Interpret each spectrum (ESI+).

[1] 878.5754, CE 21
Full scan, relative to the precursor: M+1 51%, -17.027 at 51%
102.1275	21
104.1070	46
114.1319	13
125.8490	13
146.9821	15
184.0737	52	C5H15NO4P+
190.8649	13
302.1364	42	C10H25NO7P+
349.3889	12
353.1674	15
601.5194	100	C39H69O4+
654.2736	13
683.4055	26
726.5029	70
727.5040	16
742.4773	45	C40H71O10P+•
791.4579	37
Which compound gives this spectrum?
Best ion formula, uncertain: C45H85NO13P+. Class: Glycerophospholipids. (p = 0.89). tR 399 s.

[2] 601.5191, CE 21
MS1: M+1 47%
81.0700	4	C6H9+
95.0854	4	C7H11+
153.0641	2
207.0654	3	C11H11O4+
313.2732	11	C19H37O3+
341.3052	7	C21H41O3+
411.1394	3
456.1116	3
532.6619	3
601.5204	100	precursor
What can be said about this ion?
Best ion formula, uncertain: C39H69O4+. Class: Glycerolipids. (p = 0.80). tR 399 s.

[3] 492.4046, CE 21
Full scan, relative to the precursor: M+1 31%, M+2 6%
85.1013	4	C6H13+
102.1277	100	C6H16N+
203.0861	5
492.4045	9	precursor
Which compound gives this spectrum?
Best ion formula, uncertain: C30H54NO4+. (p = 0.62). tR 399 s.

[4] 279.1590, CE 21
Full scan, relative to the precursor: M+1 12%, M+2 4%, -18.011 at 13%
57.0699	7	C4H9+
71.0855	7	C5H11+
149.0232	100	C8H5O3+
167.0339	36	C8H7O4+
279.1587	6	precursor
Identity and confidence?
Tentatively MEHP, CCCCC(CC)COC(=O)c1ccccc1C(=O)O (C16H22O4, [M+H]+). Class: Benzene and substituted derivatives. (p = 0.67). tR 400 s.
Candidates for C16H22O4 [M+H]+, with the chance of each: MEHP, CCCCC(CC)COC(=O)c1ccccc1C(=O)O (0.67); Octyl hydrogen phthalate, CCCCCCCCOC(=O)c1ccccc1C(=O)O (0.04); not listed (0.29)

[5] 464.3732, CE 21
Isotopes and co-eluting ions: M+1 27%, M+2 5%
74.0964	100	C4H12N+
464.3732	8	precursor
What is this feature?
Best ion formula, uncertain: C28H50NO4+. (p = 0.78). tR 401 s.

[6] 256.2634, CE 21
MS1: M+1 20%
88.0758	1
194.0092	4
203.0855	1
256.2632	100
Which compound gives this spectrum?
Best ion formula, uncertain: C16H34NO+. Possibly formed in the source. tR 401 s.

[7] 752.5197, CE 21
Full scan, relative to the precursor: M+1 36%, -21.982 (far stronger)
86.0964	5	C5H12N+
88.1119	1	C5H14N+
146.9818	20	C2H5NaO4P+
184.0733	10
439.2209	1
547.4718	10	C35H63O4+
569.4536	30
570.4566	1
693.4467	23	C37H67NaO8P+ (loss of C3H9N)
752.5179	100	precursor
Best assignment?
C40H76NNaO8P+; most likely C40H76NO8P as [M+Na]+. No structure assigned. Class: Glycerophospholipids. (p = 0.82). tR 401 s.

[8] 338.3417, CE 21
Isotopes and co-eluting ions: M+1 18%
57.0699	1	C4H9+
81.0700	1	C6H9+
83.0856	1	C6H11+
111.1167	1	C8H15+
149.1327	1	C11H17+
256.2633	7	C16H34NO+ (loss of C6H10)
303.3046	2	C22H39+ (loss of H2O + NH3)
321.3162	2
338.3418	100	precursor
What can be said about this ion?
C22H44NO+; most likely C22H43NO as [M+H]+. No structure assigned. (p = 0.73). tR 402 s.
Candidates for C22H43NO [M+H]+, with the chance of each: N-cyclohexylhexadecanamide, CCCCCCCCCCCCCCCC(=O)NC1CCCCC1 (0.11); not listed (0.89)

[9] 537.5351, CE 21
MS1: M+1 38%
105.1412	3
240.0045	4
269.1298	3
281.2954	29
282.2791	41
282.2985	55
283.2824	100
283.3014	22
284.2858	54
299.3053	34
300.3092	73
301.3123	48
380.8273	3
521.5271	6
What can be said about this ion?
Best ion formula, uncertain: C34H69N2O2+. Some main peaks are unassigned, so the spectrum may be mixed. tR 402 s.

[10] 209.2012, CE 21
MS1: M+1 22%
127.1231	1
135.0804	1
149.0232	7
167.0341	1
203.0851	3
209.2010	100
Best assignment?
Formula: undetermined. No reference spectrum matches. tR 402 s.

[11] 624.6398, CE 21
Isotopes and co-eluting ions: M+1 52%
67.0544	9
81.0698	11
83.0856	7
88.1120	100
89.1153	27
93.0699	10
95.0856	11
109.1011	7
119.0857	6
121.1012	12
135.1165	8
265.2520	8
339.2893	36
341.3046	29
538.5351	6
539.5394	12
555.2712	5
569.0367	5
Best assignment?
Formula: undetermined. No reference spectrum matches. tR 403 s.

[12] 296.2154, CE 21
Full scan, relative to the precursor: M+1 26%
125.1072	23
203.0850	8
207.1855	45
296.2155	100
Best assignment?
Tentative formulas, best first: C16H30N3S+ (score 0.43, explains 51%). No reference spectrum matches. tR 403 s.

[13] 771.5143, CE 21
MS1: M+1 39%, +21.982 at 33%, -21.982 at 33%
184.0731	3
195.0029	64	C3H9NaO6P+
577.5188	12	C37H69O4+
599.5005	6	C37H68NaO4+
771.5136	100	precursor
Identity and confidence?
Best ion formula, uncertain: C40H77NaO10P+. tR 404 s.

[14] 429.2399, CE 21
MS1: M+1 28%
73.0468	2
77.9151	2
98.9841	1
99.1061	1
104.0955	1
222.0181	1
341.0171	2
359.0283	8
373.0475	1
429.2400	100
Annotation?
Reads as siloxane background ion. A better scan would help confirm this. (p = 0.93). tR 404 s.

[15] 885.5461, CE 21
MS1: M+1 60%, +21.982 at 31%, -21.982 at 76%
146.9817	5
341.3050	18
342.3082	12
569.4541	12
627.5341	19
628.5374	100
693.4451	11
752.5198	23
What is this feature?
Ion formula C45H83NaO13P+; adduct and structure open. This ion alone may not settle the call. tR 405 s.

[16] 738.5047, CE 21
86.0964	22	C5H12N+
104.1070	3
146.9817	6
162.9557	34
184.0734	12	C5H15NO4P+
203.0862	4	C16H11+
206.0554	3
362.1564	5
558.4615	18
682.4562	100	C38H67O8P+•
683.4619	4
Identity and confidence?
Ion formula C41H73NO8P+; adduct and structure open. Class: Glycerophospholipids. A better scan would help confirm this. (p = 0.96) The spectrum may be mixed. tR 406 s.

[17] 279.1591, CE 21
57.0699	9	C4H9+
71.0855	8	C5H11+
149.0233	100	C8H5O3+
167.0339	40	C8H7O4+
279.1586	6	precursor
Best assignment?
Tentatively MEHP, CCCCC(CC)COC(=O)c1ccccc1C(=O)O (C16H22O4, [M+H]+). (p = 0.67). tR 408 s.
Candidates for C16H22O4 [M+H]+, with the chance of each: MEHP, CCCCC(CC)COC(=O)c1ccccc1C(=O)O (0.67); Octyl hydrogen phthalate, CCCCCCCCOC(=O)c1ccccc1C(=O)O (0.04); not listed (0.29)

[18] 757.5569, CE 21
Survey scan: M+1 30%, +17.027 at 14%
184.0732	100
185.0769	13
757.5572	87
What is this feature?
Likely the lipid PC 34:3 (C42H78NO8P, [M+H]+). The selected precursor is its M+1 isotope peak. (p = 0.79). tR 408 s.

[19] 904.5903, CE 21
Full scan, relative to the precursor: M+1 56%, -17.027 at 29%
184.0730	4
286.9906	5
355.0700	9
429.0888	7
627.5350	4	C41H71O4+
628.5397	4
629.5486	100	C41H73O4+
630.5517	5
889.5790	6
Best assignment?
Likely the lipid PI 38:4 (C47H83O13P, [M+NH4]+). This ion alone may not settle the call. (p = 0.73). tR 409 s.

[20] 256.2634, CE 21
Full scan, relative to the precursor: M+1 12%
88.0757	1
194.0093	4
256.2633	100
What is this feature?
Ion formula C16H34NO+; adduct and structure open. A better scan would help confirm this. tR 409 s.

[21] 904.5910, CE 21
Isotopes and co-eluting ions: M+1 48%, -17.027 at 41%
203.0852	13	C16H11+
239.0948	3
355.0700	6
359.0271	5
429.0883	5
629.5495	100	C41H73O4+
630.5512	5
725.5541	3
726.5635	4
889.5858	3
What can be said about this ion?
Likely the lipid PI 38:4 (C47H83O13P, [M+NH4]+). This ion alone may not settle the call. (p = 0.72). tR 410 s.

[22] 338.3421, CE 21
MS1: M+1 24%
83.0853	1	C6H11+
95.0856	1	C7H11+
256.2634	6	C16H34NO+ (loss of C6H10)
303.3045	2	C22H39+ (loss of H2O + NH3)
321.3155	1	C22H41O+ (loss of NH3)
338.3417	100	precursor
Best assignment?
C22H44NO+; most likely C22H43NO as [M+H]+. No structure assigned. (p = 0.75). tR 411 s.
Candidates for C22H43NO [M+H]+, with the chance of each: N-cyclohexylhexadecanamide, CCCCCCCCCCCCCCCC(=O)NC1CCCCC1 (0.11); not listed (0.89)

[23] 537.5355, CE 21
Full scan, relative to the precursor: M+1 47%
281.2952	29	C18H37N2+
282.2791	54	C18H36NO+
299.3057	47	C18H39N2O+
537.5353	100	precursor
What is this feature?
[M+H]+ of C34H68N2O2; probably N-[2-(hexadecanoylamino)ethyl]hexadecanamide, CCCCCCCCCCCCCCCC(=O)NCCNC(=O)CCCCCCCCCCCCCCC or a near isomer. (p = 0.72). tR 411 s.
Candidates for C34H68N2O2 [M+H]+, with the chance of each: N-[2-(hexadecanoylamino)ethyl]hexadecanamide, CCCCCCCCCCCCCCCC(=O)NCCNC(=O)CCCCCCCCCCCCCCC (0.72); 2-hexyl-N-[2-(2-hexyldecanoylamino)ethyl]decanamide, CCCCCCCCC(CCCCCC)C(=O)NCCNC(=O)C(CCCCCC)CCCCCCCC (0.04); not listed (0.24)

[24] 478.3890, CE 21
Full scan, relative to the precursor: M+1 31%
71.0856	7	C5H11+
88.1120	100	C5H14N+
478.3895	10	precursor
What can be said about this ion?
Best ion formula, uncertain: C29H52NO4+. (p = 0.74). tR 414 s.

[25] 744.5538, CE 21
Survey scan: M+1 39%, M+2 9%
184.0732	100	C5H15NO4P+
185.0768	24
186.0776	9
687.4252	5
What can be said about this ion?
Best ion formula, uncertain: C41H79NO8P+. A better scan would help confirm this. (p = 0.87). tR 415 s.

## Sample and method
Organism: Homo sapiens; human cytomegalovirus
MS platform: Thermo Orbitrap Exploris 240
Study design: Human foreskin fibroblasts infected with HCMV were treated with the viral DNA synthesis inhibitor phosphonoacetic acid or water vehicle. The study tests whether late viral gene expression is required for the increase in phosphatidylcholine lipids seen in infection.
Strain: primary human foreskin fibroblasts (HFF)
Treatment: HCMV infection with vehicle (water)
Method: positive mode, reversed phase C18
Material: cultured primary fibroblast cells
Time: 72 hours post infection
Title: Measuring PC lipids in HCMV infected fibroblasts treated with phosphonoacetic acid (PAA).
